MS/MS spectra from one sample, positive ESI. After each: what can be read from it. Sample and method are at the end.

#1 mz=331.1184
149.0607 100 C9H9O2+
161.0610 57 C10H9O2+
123.0445 50
283.1229 40
265.0873 39 C17H13O3+
317.0914 31
247.0800 25 C17H11O2+
319.1438 19
227.0701 16 C14H11O3+
301.1346 15
289.0975 14
314.1589 11
145.0666 11 C10H9O+
295.0965 10 C18H15O4+
107.0487 9 C7H7O+
195.0750 9
237.0897 9
318.0975 9
165.0549 9 C9H9O3+
277.0899 9 C18H13O3+
81.0724 8 C6H9+
271.1273 8
Annotation: Likely formula C18H18O6 ([M+H]+, ion C18H19O6+). Retention 3.3 min.

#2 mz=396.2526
224.2392 100 C15H30N+
242.2486 26 C15H32NO+
155.0115 13 C3H8O5P+
81.0708 9 C6H9+
84.0811 8 C5H10N+
159.1175 8 C12H15+
225.2344 8
157.0173 7
121.0978 7
Annotation: Tentative composition C18H39NO6P+. Retention 5.7 min.

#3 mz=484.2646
299.2609 100 C18H35O3+
155.0109 22 C3H8O5P+
300.2614 17
130.0499 17 C5H8NO3+
197.0797 12
312.2533 11 C18H34NO3+
171.1163 10 C13H15+
161.1395 10
173.0169 9
205.0836 9
165.0530 9
235.1340 9 C14H19O3+
159.1212 8
295.1490 8
121.0609 7
163.0709 7
253.1385 7
157.1037 7 C12H13+
179.0673 7
147.1172 7 C11H15+
219.1410 6 C14H19O2+
139.0113 6
Annotation: Tentatively the lipid LPS 15:0 (C21H42NO9P, [M+H]+). This scan alone may not settle the call. Retention 6.0 min.

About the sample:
Source: Ceratotherium simum simum
Acquired on: maXis
Study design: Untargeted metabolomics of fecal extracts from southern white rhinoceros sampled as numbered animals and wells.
Extract: methanol
Method: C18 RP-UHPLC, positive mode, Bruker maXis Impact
Material: feces
Project: SD Zoo - TheWilds - Maxis
Tags: Rhino, fecal
